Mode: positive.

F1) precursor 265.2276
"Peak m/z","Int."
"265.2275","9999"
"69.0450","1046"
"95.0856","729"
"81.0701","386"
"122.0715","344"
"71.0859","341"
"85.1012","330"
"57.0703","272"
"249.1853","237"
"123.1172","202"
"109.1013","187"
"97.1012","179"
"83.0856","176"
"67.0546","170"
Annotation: C16H29N2O+; most likely C16H28N2O as [M+H]+. No structure assigned. tR 276 s.
Peaks:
  m/z 57.0703 C4H9+
  m/z 67.0546 C5H7+ loss of C11H22N2O
  m/z 69.0450 C3H5N2+ loss of C13H24O
  m/z 71.0859 C5H11+ loss of C11H18N2O
  m/z 81.0701 C6H9+ loss of C10H20N2O
  m/z 83.0856 C6H11+ loss of C10H18N2O
  m/z 85.1012 C6H13+ loss of C10H16N2O
  m/z 95.0856 C7H11+ loss of C9H18N2O
  m/z 97.1012 C7H13+ loss of C9H16N2O
  m/z 109.1013 C8H13+ loss of C8H16N2O
  m/z 123.1172 C9H15+ loss of C7H14N2O
  m/z 265.2275 C16H29N2O+ (precursor)
Candidates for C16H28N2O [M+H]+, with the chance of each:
  CCCCCCCCCCC(=O)CCn1ccnc1 (in silico) (9%)
  1-imidazol-1-yltridecan-1-one, CCCCCCCCCCCCC(=O)n1ccnc1 (9%)
  not listed (82%)

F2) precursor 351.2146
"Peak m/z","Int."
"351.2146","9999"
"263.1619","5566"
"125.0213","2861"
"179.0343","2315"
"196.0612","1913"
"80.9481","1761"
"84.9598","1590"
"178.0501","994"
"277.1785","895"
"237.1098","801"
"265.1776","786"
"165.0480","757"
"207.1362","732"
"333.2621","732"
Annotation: C18H32NaO5+; most likely C18H32O5 as [M+Na]+. No structure assigned. tR 274 s.
Peaks:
  m/z 125.0213 C4H6NaO3+
  m/z 207.1362 C11H20NaO2+ loss of C7H12O3
  m/z 237.1098 C11H18NaO4+ loss of C7H14O
  m/z 263.1619 C14H24NaO3+ loss of C4H8O2
  m/z 265.1776 C14H26NaO3+ loss of C4H6O2
  m/z 277.1785 C15H26NaO3+ loss of C3H6O2
  m/z 351.2146 C18H32NaO5+ (precursor)

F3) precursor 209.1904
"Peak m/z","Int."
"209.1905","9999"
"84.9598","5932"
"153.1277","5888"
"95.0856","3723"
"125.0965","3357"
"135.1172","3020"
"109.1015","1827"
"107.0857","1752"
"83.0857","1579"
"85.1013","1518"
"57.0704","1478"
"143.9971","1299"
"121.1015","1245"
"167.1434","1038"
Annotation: Ion formula C14H25O+; adduct and structure open. tR 275 s.
Peaks:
  m/z 57.0704 C4H9+ loss of C10H16O
  m/z 83.0857 C6H11+ loss of C8H14O
  m/z 85.1013 C6H13+ loss of C8H12O
  m/z 95.0856 C7H11+ loss of C7H14O
  m/z 107.0857 C8H11+ loss of C6H14O
  m/z 109.1015 C8H13+ loss of C6H12O
  m/z 121.1015 C9H13+ loss of C5H12O
  m/z 125.0965 C8H13O+ loss of C6H12
  m/z 135.1172 C10H15+ loss of C4H10O
  m/z 153.1277 C10H17O+ loss of C4H8
  m/z 167.1434 C11H19O+ loss of C3H6
  m/z 209.1905 C14H25O+ (precursor)
Candidates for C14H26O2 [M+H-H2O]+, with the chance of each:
  2,4,7,9-Tetramethyl-5-decyne-4,7-diol, CC(C)CC(C)(O)C#CC(C)(O)CC(C)C (30%)
  not listed (70%)

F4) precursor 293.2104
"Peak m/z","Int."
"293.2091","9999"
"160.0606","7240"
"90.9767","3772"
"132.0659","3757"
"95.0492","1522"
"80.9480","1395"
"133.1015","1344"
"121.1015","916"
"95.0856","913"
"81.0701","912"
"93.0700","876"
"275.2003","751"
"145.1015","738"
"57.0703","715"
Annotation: Precursor loses H2O to 275.2003. Small ions: 145.1015 C11H13+, 133.1015 C10H13+, 121.1015 C9H13+, 95.0856 C7H11+, 95.0492 C6H7O+, 93.0700 C7H9+, 81.0701 C6H9+, 57.0703 C4H9+. tR 276 s.

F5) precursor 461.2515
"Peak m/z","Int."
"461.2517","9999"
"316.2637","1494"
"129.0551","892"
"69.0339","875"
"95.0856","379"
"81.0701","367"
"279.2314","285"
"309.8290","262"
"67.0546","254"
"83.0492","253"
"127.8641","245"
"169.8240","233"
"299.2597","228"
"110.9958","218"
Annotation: Ion formula probably C24H38NaO7+. This scan alone may not settle the call. tR 274 s.
Peaks:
  m/z 67.0546 C5H7+
  m/z 69.0339 C4H5O+
  m/z 81.0701 C6H9+
  m/z 83.0492 C5H7O+
  m/z 95.0856 C7H11+
  m/z 129.0551 C6H9O3+
  m/z 279.2314 C18H31O2+ loss of C6H7NaO5
  m/z 299.2597 C18H35O3+ loss of C6H3NaO4
  m/z 461.2517 C24H38NaO7+ (precursor)

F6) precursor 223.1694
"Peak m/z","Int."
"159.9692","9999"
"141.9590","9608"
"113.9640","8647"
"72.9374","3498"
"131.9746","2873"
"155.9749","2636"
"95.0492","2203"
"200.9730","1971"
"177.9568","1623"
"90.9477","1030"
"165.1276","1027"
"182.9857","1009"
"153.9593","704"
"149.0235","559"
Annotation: Ion formula probably C14H23O2+. This scan alone may not settle the call. Much of the strong signal is not assigned to this ion. tR 276 s.

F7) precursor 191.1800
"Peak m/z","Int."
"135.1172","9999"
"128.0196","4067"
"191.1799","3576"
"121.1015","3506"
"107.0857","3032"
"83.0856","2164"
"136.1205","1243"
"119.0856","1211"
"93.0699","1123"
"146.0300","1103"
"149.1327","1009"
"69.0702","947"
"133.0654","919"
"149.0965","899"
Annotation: Ion formula probably C14H23+. tR 276 s.
Peaks:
  m/z 69.0702 C5H9+ loss of C9H14
  m/z 83.0856 C6H11+ loss of C8H12
  m/z 93.0699 C7H9+ loss of C7H14
  m/z 107.0857 C8H11+ loss of C6H12
  m/z 119.0856 C9H11+ loss of C5H12
  m/z 121.1015 C9H13+ loss of C5H10
  m/z 135.1172 C10H15+ loss of C4H8
  m/z 149.1327 C11H17+ loss of C3H6
  m/z 191.1799 C14H23+ (precursor)

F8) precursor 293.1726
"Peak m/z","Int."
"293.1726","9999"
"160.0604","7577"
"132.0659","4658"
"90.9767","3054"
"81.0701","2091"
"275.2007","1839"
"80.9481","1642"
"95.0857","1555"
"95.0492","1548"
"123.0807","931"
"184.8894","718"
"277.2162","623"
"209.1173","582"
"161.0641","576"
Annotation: Ion formula C15H26NaO4+; adduct and structure open. Another ion of the same compound would help confirm this. tR 275 s.

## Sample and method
Source: Mus musculus
Mass spectrometer: Q Exactive
Sample: material: blood plasma; time: 10 weeks
Data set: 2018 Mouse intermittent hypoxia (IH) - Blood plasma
Keywords: intermittent hypoxia, Blood plasma
